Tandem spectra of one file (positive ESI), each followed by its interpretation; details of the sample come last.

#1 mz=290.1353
102.0552 22 C4H8NO2+;
102.0915 4;
117.1024 3;
127.0504 10 C5H7N2O2+;
130.0501 100 C5H8NO3+;
131.0534 2;
143.0818 12 C6H11N2O2+;
145.0610 4;
148.0607 84 C5H10NO4+;
155.0454 9 C6H7N2O3+;
160.1084 37 C6H14N3O2+;
169.0863 3;
173.0560 48 C6H9N2O4+;
243.1497 5;
244.1297 22 C10H18N3O4+ (loss of CH2O2);
271.1446 9;
272.1481 3;
290.1357 3 C11H20N3O6+ precursor
Likely formula C11H19N3O6 ([M+H]+, ion C11H20N3O6+). Likely class: Carboxylic acids and derivatives. Retention time: 175 s.

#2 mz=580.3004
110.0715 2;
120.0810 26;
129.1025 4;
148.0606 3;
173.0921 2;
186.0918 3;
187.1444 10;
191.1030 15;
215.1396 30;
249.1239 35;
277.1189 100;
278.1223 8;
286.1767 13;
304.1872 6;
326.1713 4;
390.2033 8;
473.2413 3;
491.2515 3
Low-mass fragments fit 120.0810 C8H10N+. Commonly read as 120.0810 (phenylalanine immonium), though other structures fit. Ranked ion formulas (unconfirmed): C32H42N3O7+, score 0.10. Retention time: 174 s.

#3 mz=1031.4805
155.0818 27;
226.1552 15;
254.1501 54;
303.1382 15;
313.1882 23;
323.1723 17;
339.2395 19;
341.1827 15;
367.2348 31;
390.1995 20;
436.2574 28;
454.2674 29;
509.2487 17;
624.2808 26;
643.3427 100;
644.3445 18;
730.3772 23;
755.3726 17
Unknown. Retention time: 176 s.

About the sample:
Source: Streptomyces sp.
MS platform: Q Exactive
Material: culture extract
Time: 14 days
Medium: ISP-2 agar
Extract: methanol
Method: C18 reversed phase, positive mode DDA, Q Exactive
Project: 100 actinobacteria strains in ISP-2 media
